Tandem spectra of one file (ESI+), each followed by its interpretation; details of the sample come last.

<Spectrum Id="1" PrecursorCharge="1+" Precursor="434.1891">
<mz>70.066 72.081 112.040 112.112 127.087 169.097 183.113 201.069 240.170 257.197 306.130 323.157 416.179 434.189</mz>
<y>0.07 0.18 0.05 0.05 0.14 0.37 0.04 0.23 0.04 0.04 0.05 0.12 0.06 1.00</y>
<label>"C4H8N+" "C4H10N+" "C5H6NO2+" "C7H14N+" "C6H11N2O+" "C8H13N2O2+" "C9H15N2O2+" "" "" "C12H25N4O2+" "" "C12H27N4O2S2+" "C17H30N5O3S2+ (loss of H2O)" "C17H32N5O4S2+ precursor"</label>
</Spectrum>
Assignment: Ion C17H32N5O4S2+, likely [M+H]+ of C17H31N5O4S2; structure open. Likely class: Carboxylic acids and derivatives. tR 0.4 min.

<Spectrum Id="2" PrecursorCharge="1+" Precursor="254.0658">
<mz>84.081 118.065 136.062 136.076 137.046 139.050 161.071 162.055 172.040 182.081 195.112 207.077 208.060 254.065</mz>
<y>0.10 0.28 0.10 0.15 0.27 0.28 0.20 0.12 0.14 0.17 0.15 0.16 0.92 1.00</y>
<label>"" "C8H8N+" "" "C8H10NO+" "" "" "" "C9H8NO2+ (loss of C2H4O4)" "C10H6NO2+ (loss of CH6O4)" "C9H12NO3+ (loss of C2O3)" "" "" "C10H10NO4+ (loss of CH2O2)" "C11H12NO6+ precursor"</label>
</Spectrum>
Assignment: Ion C11H12NO6+, likely [M+H]+ of C11H11NO6; structure open. tR 0.4 min.

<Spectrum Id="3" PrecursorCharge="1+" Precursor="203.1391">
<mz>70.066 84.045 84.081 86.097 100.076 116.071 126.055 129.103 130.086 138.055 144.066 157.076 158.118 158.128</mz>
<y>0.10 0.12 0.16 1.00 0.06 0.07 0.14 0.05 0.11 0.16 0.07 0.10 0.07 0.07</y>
<label>"C4H8N+" "C4H6NO+" "C5H10N+" "C5H12N+" "C5H10NO+" "C5H10NO2+ (loss of C4H9NO)" "C6H8NO2+ (loss of C3H11NO)" "C6H13N2O+ (loss of C3H6O2)" "C6H12NO2+ (loss of C3H7NO)" "" "C6H10NO3+ (loss of C3H9N)" "" "C8H16NO2+ (loss of CH3NO)" ""</label>
</Spectrum>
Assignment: Ion C9H19N2O3+, likely [M+H]+ of C9H18N2O3; structure open. tR 0.4 min.

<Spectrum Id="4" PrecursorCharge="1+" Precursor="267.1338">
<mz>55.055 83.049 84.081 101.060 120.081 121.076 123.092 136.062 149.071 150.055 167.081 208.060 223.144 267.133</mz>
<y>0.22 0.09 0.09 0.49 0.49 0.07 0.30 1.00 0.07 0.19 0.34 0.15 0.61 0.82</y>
<label>"C4H7+" "C5H7O+" "C5H10N+" "C5H9O2+" "C8H10N+" "C7H9N2+" "C7H11N2+" "" "C8H9N2O+" "C8H8NO2+" "C8H11N2O2+" "C10H10NO4+ (loss of C3H9N)" "C12H19N2O2+ (loss of CO2)" "C13H19N2O4+ precursor"</label>
</Spectrum>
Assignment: Tentative composition C13H19N2O4+. A better scan would help confirm this. tR 0.4 min.

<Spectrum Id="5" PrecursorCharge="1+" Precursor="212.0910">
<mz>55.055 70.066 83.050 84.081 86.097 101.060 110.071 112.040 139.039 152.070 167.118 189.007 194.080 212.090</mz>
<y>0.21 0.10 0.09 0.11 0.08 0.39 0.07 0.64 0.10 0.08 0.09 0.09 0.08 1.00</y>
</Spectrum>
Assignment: Neutral losses: H2O to 194.080, C2H4O2 to 152.070, C5H7NO3 to 83.050. By mass alone: 152.070 C8H10NO2+, 139.039 C7H7O3+, 112.040 C5H6NO2+, 110.071 C5H8N3+, 101.060 C5H9O2+, 86.097 C5H12N+, 84.081 C5H10N+, 83.050 C5H7O+, 70.066 C4H8N+. tR 0.4 min.

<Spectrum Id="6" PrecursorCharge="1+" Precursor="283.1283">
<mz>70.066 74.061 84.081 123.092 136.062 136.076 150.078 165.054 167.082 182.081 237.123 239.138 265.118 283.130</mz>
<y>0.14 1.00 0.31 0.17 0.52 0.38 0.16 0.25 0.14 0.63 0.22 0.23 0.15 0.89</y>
<label>"C4H8N+" "C3H8NO+" "C5H10N+" "C7H11N2+" "" "C8H10NO+" "" "C9H9O3+" "C8H11N2O2+" "C9H12NO3+" "C12H17N2O3+ (loss of CH2O2)" "" "C13H17N2O4+ (loss of H2O)" "C13H19N2O5+ precursor"</label>
</Spectrum>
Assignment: [M+H]+ of C13H18N2O5; probably Thr-Tyr, CC(O)C(N)C(=O)NC(Cc1ccc(O)cc1)C(=O)O or a near isomer. tR 0.4 min.
Possible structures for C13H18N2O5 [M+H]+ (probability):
- Thr-Tyr, CC(O)C(N)C(=O)NC(Cc1ccc(O)cc1)C(=O)O (75%)
- something else (25%)

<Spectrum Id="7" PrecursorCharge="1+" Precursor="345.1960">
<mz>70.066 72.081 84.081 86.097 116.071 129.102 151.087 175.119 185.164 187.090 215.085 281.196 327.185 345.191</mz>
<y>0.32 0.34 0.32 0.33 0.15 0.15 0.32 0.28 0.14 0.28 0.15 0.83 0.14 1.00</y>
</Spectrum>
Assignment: Neutral losses: H2O to 327.185. By mass alone: 151.087 C8H11N2O+, 129.102 C6H13N2O+, 116.071 C5H10NO2+, 86.097 C5H12N+, 84.081 C5H10N+, 72.081 C4H10N+, 70.066 C4H8N+. tR 0.5 min.

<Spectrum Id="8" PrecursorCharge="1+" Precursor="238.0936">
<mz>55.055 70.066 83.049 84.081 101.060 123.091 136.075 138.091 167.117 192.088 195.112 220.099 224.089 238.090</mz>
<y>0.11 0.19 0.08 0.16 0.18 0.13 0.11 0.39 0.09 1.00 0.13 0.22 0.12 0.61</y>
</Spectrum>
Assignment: Neutral losses: CH2O2 to 192.088. Tentative formulas, best first: C9H12N5O3+, score 0.81. The first would be C9H11N5O3 as [M+H]+. Under C9H12N5O3+: fragment formulas: 192.088 C8H10N5O+, 123.091 C7H11N2+, 101.060 C5H9O2+, 84.081 C5H10N+, 83.049 C5H7O+, 70.066 C4H8N+, 55.055 C4H7+. tR 0.5 min.

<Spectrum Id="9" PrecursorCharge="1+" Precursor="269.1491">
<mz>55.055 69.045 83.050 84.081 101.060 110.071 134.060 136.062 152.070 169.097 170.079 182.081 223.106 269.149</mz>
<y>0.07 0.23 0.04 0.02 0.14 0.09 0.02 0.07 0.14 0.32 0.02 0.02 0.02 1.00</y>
<label>"C4H7+" "C3H5N2+" "C5H7O+" "C5H10N+" "C5H9O2+" "" "C8H8NO+" "C4H10NO4+" "C8H10NO2+" "C8H13N2O2+" "" "C9H12NO3+ (loss of C4H9NO)" "" "C13H21N2O4+ precursor"</label>
</Spectrum>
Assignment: Tentative composition C13H21N2O4+. Another ion of the same compound would help confirm this. tR 0.5 min.

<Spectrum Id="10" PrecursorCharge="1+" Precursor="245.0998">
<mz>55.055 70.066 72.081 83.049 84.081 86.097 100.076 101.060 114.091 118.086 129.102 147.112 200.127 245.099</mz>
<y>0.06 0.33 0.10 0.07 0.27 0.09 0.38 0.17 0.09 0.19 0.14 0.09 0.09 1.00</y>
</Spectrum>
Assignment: By mass alone: 129.102 C6H13N2O+, 101.060 C5H9O2+, 100.076 C5H10NO+, 86.097 C5H12N+, 84.081 C5H10N+, 83.049 C5H7O+, 72.081 C4H10N+, 70.066 C4H8N+, 55.055 C4H7+. tR 0.5 min.

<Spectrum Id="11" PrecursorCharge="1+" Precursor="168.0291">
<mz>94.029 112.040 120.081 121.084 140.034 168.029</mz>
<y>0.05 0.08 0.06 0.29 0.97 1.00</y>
<label>"C5H4NO+ (loss of C2H2O3)" "C5H6NO2+ (loss of C2O2)" "" "" "C6H6NO3+ (loss of CO)" "C7H6NO4+ precursor"</label>
</Spectrum>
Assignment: [M+H]+ of C7H5NO4; best candidate, uncertain: 2,6-Pyridinedicarboxylic acid, O=C(O)c1cccc(C(=O)O)n1. tR 0.5 min.
Possible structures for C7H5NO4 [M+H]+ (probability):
- 2,6-Pyridinedicarboxylic acid, O=C(O)c1cccc(C(=O)O)n1 (51%)
- 6-formyl-5-hydroxypyridine-2-carboxylic acid, O=Cc1nc(C(=O)O)ccc1O (5%)
- 6-formyl-4-oxo-1H-pyridine-2-carboxylic acid, O=Cc1cc(=O)cc(C(=O)O)[nH]1 (3%)
- something else (41%)

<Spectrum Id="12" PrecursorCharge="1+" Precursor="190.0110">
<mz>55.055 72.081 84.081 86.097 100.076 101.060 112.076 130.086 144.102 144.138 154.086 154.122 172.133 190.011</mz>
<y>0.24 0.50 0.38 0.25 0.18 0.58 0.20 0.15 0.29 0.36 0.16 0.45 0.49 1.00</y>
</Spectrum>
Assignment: The ion is C7H5NNaO4+. Another ion of the same compound would help confirm this. Much of the strong signal is not assigned to this ion. tR 0.5 min.

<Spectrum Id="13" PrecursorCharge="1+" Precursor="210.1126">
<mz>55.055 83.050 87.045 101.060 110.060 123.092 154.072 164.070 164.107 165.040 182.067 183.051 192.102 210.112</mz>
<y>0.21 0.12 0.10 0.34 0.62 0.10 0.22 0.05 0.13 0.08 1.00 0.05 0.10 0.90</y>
<label>"C4H7+" "C5H7O+" "C4H7O2+" "C5H9O2+" "C6H8NO+" "" "" "C9H10NO2+ (loss of C2H6O)" "C10H14NO+ (loss of CH2O2)" "" "" "" "C11H14NO2+ (loss of H2O)" "C11H16NO3+ precursor"</label>
</Spectrum>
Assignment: Ion C11H16NO3+, likely [M+H]+ of C11H15NO3; structure open. tR 0.5 min.

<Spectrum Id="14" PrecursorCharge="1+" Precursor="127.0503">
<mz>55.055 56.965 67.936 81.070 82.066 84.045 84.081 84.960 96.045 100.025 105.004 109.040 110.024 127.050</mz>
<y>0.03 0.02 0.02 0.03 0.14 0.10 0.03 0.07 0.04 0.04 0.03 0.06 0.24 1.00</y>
<label>"C4H7+ (loss of CN2O2)" "" "" "" "" "C4H6NO+ (loss of HNCO)" "" "" "" "" "" "C5H5N2O+ (loss of H2O)" "C5H4NO2+ (loss of NH3)" "C5H7N2O2+ precursor"</label>
</Spectrum>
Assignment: [M+H]+ of C5H6N2O2; best candidate, uncertain: Thymine, Cc1cnc(O)nc1O. tR 0.5 min.
Possible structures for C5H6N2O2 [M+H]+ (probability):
- Thymine, Cc1cnc(O)nc1O (65%)
- something else (35%)

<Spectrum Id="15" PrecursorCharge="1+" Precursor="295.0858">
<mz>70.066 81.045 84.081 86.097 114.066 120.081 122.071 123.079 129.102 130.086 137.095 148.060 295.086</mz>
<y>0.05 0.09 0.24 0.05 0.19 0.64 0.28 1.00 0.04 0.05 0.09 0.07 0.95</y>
<label>"C4H8N+" "C4H5N2+" "C5H10N+" "" "C4H8N3O+" "C8H10N+" "C6H8N3+" "C6H9N3+•" "" "C6H12NO2+" "" "" "C12H15N4O3S+ precursor"</label>
</Spectrum>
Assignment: Ion C12H15N4O3S+, likely [M+H]+ of C12H14N4O3S; structure open. tR 0.5 min.
Possible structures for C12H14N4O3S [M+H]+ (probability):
- Cc1ncc(Cn2c(C)c(CC(=O)O)sc2=O)c(N)n1 (in silico) (13%)
- something else (87%)

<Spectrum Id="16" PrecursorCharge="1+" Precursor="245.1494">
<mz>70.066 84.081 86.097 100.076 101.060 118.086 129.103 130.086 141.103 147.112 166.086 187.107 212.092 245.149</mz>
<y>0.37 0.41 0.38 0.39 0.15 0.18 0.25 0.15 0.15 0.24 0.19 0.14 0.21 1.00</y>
<label>"C4H8N+" "C5H10N+" "C5H12N+" "C5H10NO+" "C5H9O2+" "C5H12NO2+" "C6H13N2O+" "C6H12NO2+" "C7H13N2O+" "C6H15N2O2+ (loss of C5H6O2)" "C9H12NO2+ (loss of C2H9NO2)" "C8H15N2O3+ (loss of C3H6O)" "" "C11H21N2O4+ precursor"</label>
</Spectrum>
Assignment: Ion C11H21N2O4+, likely [M+H]+ of C11H20N2O4; structure open. tR 0.5 min.

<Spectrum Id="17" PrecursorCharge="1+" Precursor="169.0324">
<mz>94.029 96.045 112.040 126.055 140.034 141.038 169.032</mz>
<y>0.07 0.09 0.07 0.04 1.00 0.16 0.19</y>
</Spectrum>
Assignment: [M+H]+ of C7H5NO4; a weak lead is 2,6-Pyridinedicarboxylic acid, O=C(O)c1cccc(C(=O)O)n1 or something close to it. The selected precursor is its M+1 isotope peak. tR 0.5 min.

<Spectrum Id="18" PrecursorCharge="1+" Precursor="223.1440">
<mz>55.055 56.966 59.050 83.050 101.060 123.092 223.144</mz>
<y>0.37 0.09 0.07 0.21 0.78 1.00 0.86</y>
<label>"C4H7+" "" "C3H7O+" "C5H7O+" "C5H9O2+" "C7H11N2+" "C12H19N2O2+ precursor"</label>
</Spectrum>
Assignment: Tentative composition C12H19N2O2+. tR 0.5 min.

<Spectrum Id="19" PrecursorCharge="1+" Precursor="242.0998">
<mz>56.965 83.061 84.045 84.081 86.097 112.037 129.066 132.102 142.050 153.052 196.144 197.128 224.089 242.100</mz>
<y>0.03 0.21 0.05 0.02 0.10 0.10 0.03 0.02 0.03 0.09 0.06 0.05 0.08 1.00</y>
<label>"" "" "C4H6NO+" "C5H10N+" "C5H12N+" "C3H7NNaO2+" "" "C6H14NO2+" "C6H8NO3+" "C6H10NaO3+ (loss of C3H7NO2)" "" "" "C9H15NNaO4+ (loss of H2O)" "C9H17NNaO5+ precursor"</label>
</Spectrum>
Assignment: [M+Na]+ of C9H17NO5, probably pantothenic acid, CC(C)(CO)C(O)C(=O)NCCC(=O)O. tR 0.5 min.
Possible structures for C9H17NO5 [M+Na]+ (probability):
- pantothenic acid, CC(C)(CO)C(O)C(=O)NCCC(=O)O (86%)
- something else (14%)

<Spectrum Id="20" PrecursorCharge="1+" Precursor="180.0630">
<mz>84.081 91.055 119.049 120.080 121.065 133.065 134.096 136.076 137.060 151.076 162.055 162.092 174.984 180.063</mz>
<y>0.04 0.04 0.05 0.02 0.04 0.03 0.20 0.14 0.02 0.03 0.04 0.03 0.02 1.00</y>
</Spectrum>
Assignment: The ion is C7H11NNaO3+. Another ion of the same compound would help confirm this. tR 0.5 min.

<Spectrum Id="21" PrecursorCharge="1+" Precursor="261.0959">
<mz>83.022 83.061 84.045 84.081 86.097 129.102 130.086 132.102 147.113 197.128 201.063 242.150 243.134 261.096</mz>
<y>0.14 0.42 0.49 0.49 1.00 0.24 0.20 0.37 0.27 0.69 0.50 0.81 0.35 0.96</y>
<label>"" "C4H7N2+" "C4H6NO+" "C5H10N+" "C5H12N+" "C6H13N2O+" "C6H12NO2+" "" "" "" "C9H10N2NaO2+ (loss of CH4N2O)" "" "" "C10H14N4NaO3+ precursor"</label>
</Spectrum>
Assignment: Tentative composition C10H14N4NaO3+. Another ion of the same compound would help confirm this. tR 0.5 min.

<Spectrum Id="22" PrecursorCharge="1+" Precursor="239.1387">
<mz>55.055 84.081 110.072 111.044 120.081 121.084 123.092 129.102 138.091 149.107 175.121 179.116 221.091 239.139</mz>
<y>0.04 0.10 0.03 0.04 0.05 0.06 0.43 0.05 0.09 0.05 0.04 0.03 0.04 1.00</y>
<label>"C4H7+" "C5H10N+" "" "C6H7O2+" "C8H10N+" "" "C7H11N2+" "C6H13N2O+" "C8H12NO+" "C9H13N2+ (loss of C3H6O3)" "" "" "" "C12H19N2O3+ precursor"</label>
</Spectrum>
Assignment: Tentative composition C12H19N2O3+. tR 0.6 min.

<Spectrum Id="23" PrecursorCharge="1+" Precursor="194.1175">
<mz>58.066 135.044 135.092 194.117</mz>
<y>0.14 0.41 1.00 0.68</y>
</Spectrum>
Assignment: Tentative composition C11H16NO2+. tR 0.6 min.

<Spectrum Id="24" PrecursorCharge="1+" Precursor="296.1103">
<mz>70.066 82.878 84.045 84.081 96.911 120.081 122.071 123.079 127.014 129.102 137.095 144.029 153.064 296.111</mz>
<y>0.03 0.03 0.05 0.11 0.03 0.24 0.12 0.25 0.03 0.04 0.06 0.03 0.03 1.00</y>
<label>"C4H8N+" "" "C4H6NO+" "C5H10N+" "" "C8H10N+" "" "" "" "" "" "C5H6NO4+" "" "C12H19NNaO6+ precursor"</label>
</Spectrum>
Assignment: Tentative composition C12H19NNaO6+. Another ion of the same compound would help confirm this. tR 0.6 min.

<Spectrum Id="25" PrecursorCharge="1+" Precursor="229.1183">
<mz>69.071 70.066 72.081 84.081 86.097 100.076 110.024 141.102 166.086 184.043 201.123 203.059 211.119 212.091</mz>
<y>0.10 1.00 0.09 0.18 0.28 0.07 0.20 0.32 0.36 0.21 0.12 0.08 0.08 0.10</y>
<label>"C5H9+" "C4H8N+" "C4H10N+" "C5H10N+" "C5H12N+" "C5H10NO+" "C5H4NO2+" "C7H13N2O+ (loss of C3H4O3)" "C9H12NO2+ (loss of CH5NO2)" "" "" "" "" "C10H14NO4+ (loss of NH3)"</label>
</Spectrum>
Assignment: Ion C10H17N2O4+, likely [M+H]+ of C10H16N2O4; structure open. tR 0.6 min.

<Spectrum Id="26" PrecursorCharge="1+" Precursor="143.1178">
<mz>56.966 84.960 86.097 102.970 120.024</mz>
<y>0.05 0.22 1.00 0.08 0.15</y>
<label>"" "" "C5H12N+ (loss of C2H3NO)" "" ""</label>
</Spectrum>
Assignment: Ion C7H15N2O+, likely [M+H]+ of C7H14N2O; structure open. tR 0.6 min.

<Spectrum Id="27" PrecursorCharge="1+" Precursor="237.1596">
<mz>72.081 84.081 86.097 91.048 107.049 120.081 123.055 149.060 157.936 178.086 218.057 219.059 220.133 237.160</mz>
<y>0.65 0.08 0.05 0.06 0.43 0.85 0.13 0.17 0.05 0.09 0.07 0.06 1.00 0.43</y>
<label>"C4H10N+" "C5H10N+" "C5H12N+" "" "C7H7O+" "C8H10N+" "C6H7N2O+" "C9H9O2+ (loss of C4H12N2)" "" "C10H12NO2+ (loss of C3H9N)" "" "" "C13H18NO2+ (loss of NH3)" "C13H21N2O2+ precursor"</label>
</Spectrum>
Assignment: [M+H]+ of C13H20N2O2; best candidate, uncertain: N-(4-aminobutyl)-3-(4-hydroxyphenyl)propanimidic acid, NCCCCNC(=O)CCc1ccc(O)cc1. tR 0.6 min.
Possible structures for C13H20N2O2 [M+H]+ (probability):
- N-(4-aminobutyl)-3-(4-hydroxyphenyl)propanimidic acid, NCCCCNC(=O)CCc1ccc(O)cc1 (64%)
- N-(4-aminobutyl)-3-(2-hydroxyphenyl)propanamide, NCCCCNC(=O)CCc1ccccc1O (3%)
- something else (33%)

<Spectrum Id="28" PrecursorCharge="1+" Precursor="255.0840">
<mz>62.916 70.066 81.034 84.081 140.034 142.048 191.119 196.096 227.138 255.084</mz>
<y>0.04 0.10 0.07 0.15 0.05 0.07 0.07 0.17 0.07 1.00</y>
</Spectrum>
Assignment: By mass alone: 84.081 C5H10N+, 81.034 C5H5O+, 70.066 C4H8N+. tR 0.6 min.

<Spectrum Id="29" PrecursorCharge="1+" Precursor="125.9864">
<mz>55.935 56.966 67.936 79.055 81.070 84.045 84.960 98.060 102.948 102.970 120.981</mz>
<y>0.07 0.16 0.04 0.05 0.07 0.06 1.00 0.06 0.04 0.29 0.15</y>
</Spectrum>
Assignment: Probably not a sample metabolite as such: calcium adduct ion, CaC3H4NO2+. tR 0.7 min.

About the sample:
Species: Rattus norvegicus
MS platform: Q Exactive
This injection: method: C18 reverse phase, positive mode, Q Exactive; extract: methanol-water methanol-water (1:1); time: time point 2; latitude and longitude as deposited: 42.06 N, 87.67 W; material: feces; strain: Sprague Dawley; treatment: control diet
Study: ONR Primary - Stool and Plasma
MassIVE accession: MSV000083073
